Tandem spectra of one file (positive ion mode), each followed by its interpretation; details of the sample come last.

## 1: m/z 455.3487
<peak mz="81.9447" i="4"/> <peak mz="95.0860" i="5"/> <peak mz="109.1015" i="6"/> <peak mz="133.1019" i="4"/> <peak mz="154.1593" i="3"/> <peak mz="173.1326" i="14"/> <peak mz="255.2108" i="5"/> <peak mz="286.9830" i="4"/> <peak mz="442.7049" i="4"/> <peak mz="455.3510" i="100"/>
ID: Low-mass fragments fit 173.1326 C13H17+, 154.1593 C10H20N+, 133.1019 C10H13+, 109.1015 C8H13+, 95.0860 C7H11+. Formula candidates: C25H47N2O5+ (score 0.30, explains 60%). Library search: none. Retention time: 7.4 min.

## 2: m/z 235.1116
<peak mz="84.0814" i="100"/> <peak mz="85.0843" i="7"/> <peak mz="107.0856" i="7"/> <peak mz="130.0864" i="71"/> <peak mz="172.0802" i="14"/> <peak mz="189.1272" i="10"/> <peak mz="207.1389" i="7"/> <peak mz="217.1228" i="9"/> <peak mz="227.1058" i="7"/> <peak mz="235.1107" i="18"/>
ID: Low-mass fragments fit 130.0864 C6H12NO2+, 84.0814 C5H10N+. No formula scored well. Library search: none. Retention time: 3.2 min.

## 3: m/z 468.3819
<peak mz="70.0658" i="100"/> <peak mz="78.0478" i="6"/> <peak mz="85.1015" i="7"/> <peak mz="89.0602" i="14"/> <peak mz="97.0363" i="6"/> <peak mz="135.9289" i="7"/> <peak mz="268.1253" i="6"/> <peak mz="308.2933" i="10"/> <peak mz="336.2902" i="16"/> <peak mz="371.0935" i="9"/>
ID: Low-mass fragments fit 89.0602 C4H9O2+, 85.1015 C6H13+. No formula scored well. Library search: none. Retention time: 7.1 min.

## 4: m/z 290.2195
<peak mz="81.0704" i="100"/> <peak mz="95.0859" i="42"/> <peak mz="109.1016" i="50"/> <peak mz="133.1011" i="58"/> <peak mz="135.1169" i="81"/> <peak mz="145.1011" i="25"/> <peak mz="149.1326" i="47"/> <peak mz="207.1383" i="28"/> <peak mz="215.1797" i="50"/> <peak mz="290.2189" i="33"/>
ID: Tentative composition C19H29O2+. The selected precursor is its M+1 isotope peak. Retention time: 5.5 min.

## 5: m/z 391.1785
<peak mz="58.0660" i="38"/>(C3H8N+) <peak mz="91.0547" i="100"/>(C7H7+) <peak mz="119.0859" i="13"/>(C9H11+) <peak mz="149.0234" i="17"/>(C8H5O3+) <peak mz="255.8417" i="10"/> <peak mz="260.8639" i="9"/> <peak mz="298.2743" i="35"/> <peak mz="299.2751" i="11"/> <peak mz="354.2436" i="10"/> <peak mz="391.1778" i="25"/>(precursor)
ID: Tentative composition C21H28ClN2O3+. Retention time: 5.5 min.

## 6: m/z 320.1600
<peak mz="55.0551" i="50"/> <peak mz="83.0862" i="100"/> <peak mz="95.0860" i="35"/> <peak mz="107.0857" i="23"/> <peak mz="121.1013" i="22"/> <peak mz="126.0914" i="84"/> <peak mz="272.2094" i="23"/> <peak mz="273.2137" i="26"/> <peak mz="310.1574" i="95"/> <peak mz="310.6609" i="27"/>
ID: Low-mass fragments fit 126.0914 C7H12NO+, 121.1013 C9H13+, 107.0857 C8H11+, 95.0860 C7H11+, 83.0862 C6H11+. No formula scored well. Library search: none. Retention time: 3.9 min.

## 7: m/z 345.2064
<peak mz="109.1016" i="15"/>(C8H13+) <peak mz="133.1015" i="16"/>(C10H13+) <peak mz="159.1169" i="15"/>(C12H15+) <peak mz="165.0907" i="31"/>(C10H13O2+) <peak mz="189.0907" i="21"/>(C12H13O2+) <peak mz="203.1063" i="72"/>(C13H15O2+) <peak mz="217.1218" i="14"/>(C14H17O2+) <peak mz="271.2050" i="17"/> <peak mz="327.2317" i="22"/> <peak mz="345.2063" i="100"/>(precursor)
ID: C21H29O4+; most likely C21H28O4 as [M+H]+. No structure assigned. Retention time: 4.7 min.
Ranked candidates for C21H28O4 [M+H]+: CC(=CCCC1(C)C=Cc2c(C)c(O)c(C)c(C)c2O1)CCC(=O)O (in silico) (0.15) | not listed (0.85)

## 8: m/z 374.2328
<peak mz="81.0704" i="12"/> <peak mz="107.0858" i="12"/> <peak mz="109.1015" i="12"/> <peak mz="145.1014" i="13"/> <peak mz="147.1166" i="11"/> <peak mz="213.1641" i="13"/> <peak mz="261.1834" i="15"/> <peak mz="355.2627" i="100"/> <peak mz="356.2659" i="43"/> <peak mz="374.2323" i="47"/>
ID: Tentative composition C22H32NO4+. Another ion of the same compound would help confirm this. Retention time: 5.5 min.

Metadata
Organism: Rattus norvegicus
Mass spectrometer: Q Exactive
Preparation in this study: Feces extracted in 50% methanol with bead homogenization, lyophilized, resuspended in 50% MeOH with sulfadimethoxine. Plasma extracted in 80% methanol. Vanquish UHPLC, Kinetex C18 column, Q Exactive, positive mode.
Strain: Sprague Dawley
Latitude and longitude as deposited: 42.06 N, 87.67 W
Time: time point 2
Extract: methanol-water methanol-water (1:1)
Treatment: control diet
Material: feces
Method: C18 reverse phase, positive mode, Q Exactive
Study: ONR Primary - Stool and Plasma
